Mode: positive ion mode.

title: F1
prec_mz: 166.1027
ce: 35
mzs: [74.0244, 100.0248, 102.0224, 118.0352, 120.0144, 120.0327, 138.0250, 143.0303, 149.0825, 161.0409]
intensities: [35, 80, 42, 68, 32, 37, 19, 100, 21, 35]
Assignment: No formula scored well. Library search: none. Elutes at 10.4 min.

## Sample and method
Mass spectrometer: Q Exactive
Treatment: 13C7,15N-labelled homarine
Material: marine particulate matter on filter
Latitude and longitude as deposited: 48.15 N, 123.01 W
Time: 6 hours
Setting: Puget Sound seawater, 8 m depth, summer
Method: HILIC positive mode DDA
Dose: 90 nM
Dataset: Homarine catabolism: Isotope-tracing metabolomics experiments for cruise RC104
